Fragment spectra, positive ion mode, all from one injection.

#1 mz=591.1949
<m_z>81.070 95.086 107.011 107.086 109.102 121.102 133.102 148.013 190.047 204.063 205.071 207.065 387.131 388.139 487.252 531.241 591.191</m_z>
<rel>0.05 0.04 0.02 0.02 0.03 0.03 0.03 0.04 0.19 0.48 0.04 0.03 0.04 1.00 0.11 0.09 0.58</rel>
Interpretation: Formula candidates: C29H32N2NaO10+ 0.08. RT 15.0 min.

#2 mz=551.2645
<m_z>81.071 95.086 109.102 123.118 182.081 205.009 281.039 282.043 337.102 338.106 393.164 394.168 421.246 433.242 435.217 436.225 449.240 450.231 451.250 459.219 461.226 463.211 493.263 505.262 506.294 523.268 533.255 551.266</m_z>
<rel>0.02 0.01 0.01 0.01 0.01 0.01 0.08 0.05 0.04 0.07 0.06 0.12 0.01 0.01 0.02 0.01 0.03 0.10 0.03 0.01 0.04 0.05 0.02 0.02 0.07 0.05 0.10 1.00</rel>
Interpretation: Precursor loses H2O to 533.255. Low-mass fragments fit 123.118 C9H15+, 109.102 C8H13+, 95.086 C7H11+. RT 15.1 min.

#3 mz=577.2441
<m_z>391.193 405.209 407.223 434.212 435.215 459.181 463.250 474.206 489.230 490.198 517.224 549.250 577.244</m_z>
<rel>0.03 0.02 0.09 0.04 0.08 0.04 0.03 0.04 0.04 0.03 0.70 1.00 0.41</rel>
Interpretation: Tentative composition C34H33N4O5+. Confidence 0.70. RT 15.1 min.
Candidates for C34H32N4O5 [M+H]+, with the chance of each: 7% C=Cc1c(C)c2cc3nc(c4c5[nH]c(cc6nc(cc1[nH]2)C(C)=C6CC)c(C)c5C(=O)OC4=O)C(CCC(=O)OC)=C3C; 6% C=CC1=C(C)c2cc3nc(c4c5[nH]c(cc6[nH]c(cc1n2)c(C)c6CC)c(C)c5C(=O)OC(=O)C4)C(=CCC(=O)O)C3C; 4% C=Cc1c(C)c2cc3nc(c4c5nc(cc6[nH]c(cc1[nH]2)c(C)c6CC)C(C)=C5C(=O)OC(=O)C4)C1(C3)CC1CC(=O)O; 83% other
Peaks: 517.224 C32H29N4O3+ loss of C2H4O2; 549.250 C33H33N4O4+ loss of CO; 577.244 C34H33N4O5+ precursor

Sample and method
Species named by the depositors: Streptomyces
Acquired on: Q Exactive
Sample: extract: methanol
Title: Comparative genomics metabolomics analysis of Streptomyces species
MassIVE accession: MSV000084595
